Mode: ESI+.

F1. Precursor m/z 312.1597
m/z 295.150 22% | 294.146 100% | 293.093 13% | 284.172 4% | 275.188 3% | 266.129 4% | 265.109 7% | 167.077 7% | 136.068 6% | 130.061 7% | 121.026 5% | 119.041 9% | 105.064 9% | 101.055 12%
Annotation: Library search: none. No confident formula. Retention 751 s.

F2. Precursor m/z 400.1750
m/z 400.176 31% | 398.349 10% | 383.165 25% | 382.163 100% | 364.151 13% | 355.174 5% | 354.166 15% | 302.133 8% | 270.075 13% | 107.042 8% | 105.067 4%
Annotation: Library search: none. Ranked ion formulas (unconfirmed): C17H26N3O8+, score 0.12. Losses from the precursor: H2O to 382.163. Retention 757 s.

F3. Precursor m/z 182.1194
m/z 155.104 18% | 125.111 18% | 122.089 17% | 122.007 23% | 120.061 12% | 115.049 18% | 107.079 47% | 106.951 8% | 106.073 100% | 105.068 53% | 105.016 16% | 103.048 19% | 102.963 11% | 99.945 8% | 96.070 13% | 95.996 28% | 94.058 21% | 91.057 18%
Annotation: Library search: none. No confident formula. Losses from the precursor: C3H9NO2 to 91.057. Retention 748 s.

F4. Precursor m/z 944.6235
m/z 930.592 20% | 929.596 62% | 928.587 60% [C51H82N3O12+] | 486.277 24% | 482.323 41% [C25H44N3O6+] | 481.331 34% | 466.309 28% | 465.295 100% [C25H41N2O6+] | 464.297 96% | 447.293 74% | 446.292 60% [C26H40NO5+] | 429.280 53% | 428.278 36% | 411.268 24% | 410.272 22% | 353.242 28% [C19H33N2O4+] | 336.237 35% [C16H34NO6+] | 335.233 32% [C19H31N2O3+]
Annotation: Ion C52H86N3O12+, likely [2M+NH4]+ of C26H41NO6; structure open. This ion alone may not settle the call. Retention 784 s.

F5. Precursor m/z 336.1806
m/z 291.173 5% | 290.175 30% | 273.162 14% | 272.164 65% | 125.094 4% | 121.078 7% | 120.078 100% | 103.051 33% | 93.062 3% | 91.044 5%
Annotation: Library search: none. No confident formula. Losses from the precursor: CH2O2 to 290.175, CH2O2 + H2O to 272.164. Retention 766 s.

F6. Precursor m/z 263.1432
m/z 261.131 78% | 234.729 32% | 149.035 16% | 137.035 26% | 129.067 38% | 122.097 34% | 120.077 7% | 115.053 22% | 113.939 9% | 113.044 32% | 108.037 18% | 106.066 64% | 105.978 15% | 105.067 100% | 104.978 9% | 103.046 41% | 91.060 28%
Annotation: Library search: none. No confident formula. Retention 748 s.

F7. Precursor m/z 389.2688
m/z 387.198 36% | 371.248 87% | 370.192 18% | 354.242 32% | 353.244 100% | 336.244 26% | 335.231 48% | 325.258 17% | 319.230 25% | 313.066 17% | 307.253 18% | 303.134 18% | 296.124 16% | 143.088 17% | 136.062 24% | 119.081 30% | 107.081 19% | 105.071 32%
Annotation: Tentative composition C24H37O4+. Much of the strong signal is not assigned to this ion. Retention 776 s.

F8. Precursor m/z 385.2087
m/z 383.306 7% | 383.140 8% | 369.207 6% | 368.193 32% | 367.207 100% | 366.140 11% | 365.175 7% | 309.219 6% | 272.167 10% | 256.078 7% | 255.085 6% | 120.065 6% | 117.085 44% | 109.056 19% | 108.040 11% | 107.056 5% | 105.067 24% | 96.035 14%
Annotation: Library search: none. No confident formula. By mass alone: 120.065 C4H10NO3+. Retention 760 s.

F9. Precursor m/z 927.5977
m/z 467.132 13% | 466.303 45% | 466.137 36% [C21H24NO11+] | 465.302 100% [C30H41O4+] | 464.298 66% | 448.283 11% [C29H38NO3+] | 447.293 28% | 446.286 18% [C33H36N+] | 430.286 12% | 429.288 13% | 428.279 17% [C26H38NO4+] | 411.271 16% | 410.271 11% [C26H36NO3+] | 354.253 19% | 353.238 17% | 336.237 21% [C16H34NO6+] | 335.232 26% [C19H31N2O3+] | 313.072 18% [C17H13O6+]
Annotation: Tentative composition C52H83N2O12+. This ion alone may not settle the call. Retention 783 s.

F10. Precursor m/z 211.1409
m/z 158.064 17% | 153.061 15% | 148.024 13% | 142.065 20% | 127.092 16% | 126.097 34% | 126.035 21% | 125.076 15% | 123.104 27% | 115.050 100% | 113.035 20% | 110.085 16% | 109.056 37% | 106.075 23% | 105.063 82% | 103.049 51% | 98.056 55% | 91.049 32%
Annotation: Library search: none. No confident formula. By mass alone: 103.049 C3H7N2O2+. Retention 788 s.

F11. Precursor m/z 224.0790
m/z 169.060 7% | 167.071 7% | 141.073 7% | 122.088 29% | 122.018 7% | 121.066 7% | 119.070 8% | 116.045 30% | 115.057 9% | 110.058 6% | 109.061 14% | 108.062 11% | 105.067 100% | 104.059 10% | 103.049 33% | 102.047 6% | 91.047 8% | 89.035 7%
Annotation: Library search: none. No confident formula. By mass alone: 121.066 C8H9O+, 119.070 C5H11O3+. Retention 751 s.

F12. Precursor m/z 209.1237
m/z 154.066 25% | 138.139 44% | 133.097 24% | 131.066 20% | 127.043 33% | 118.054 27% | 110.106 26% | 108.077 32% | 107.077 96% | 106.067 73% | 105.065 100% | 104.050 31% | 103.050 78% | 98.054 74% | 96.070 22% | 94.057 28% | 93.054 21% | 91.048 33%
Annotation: Possibly a dimer of the ion at 105.065. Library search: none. No confident formula. By mass alone: 105.065 C3H9N2O2+. Retention 756 s.

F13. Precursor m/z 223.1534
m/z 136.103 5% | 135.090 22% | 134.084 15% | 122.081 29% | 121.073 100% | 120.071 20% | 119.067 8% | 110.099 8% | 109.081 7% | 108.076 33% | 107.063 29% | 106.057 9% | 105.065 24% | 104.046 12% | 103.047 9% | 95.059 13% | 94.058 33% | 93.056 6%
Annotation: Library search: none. No confident formula. Retention 792 s.

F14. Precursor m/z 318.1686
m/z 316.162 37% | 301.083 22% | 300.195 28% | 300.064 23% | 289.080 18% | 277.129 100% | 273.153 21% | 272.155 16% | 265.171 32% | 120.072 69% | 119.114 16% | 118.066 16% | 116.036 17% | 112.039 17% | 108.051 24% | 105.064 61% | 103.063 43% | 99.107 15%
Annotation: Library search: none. No confident formula. By mass alone: 118.066 C8H8N+, 112.039 C5H6NO2+. Retention 767 s.

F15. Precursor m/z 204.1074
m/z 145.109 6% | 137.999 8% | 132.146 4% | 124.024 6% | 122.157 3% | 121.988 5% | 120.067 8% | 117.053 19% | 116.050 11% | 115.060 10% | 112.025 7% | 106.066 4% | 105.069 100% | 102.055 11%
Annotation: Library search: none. No confident formula. Retention 744 s.

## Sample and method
Sample origin: Niallia circulans
MS platform: micrOTOF-Q II
Preparation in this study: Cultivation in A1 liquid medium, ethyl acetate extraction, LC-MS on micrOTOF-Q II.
Sample metadata: medium: A1 liquid medium; extract: ethyl acetate; material: culture extract
Data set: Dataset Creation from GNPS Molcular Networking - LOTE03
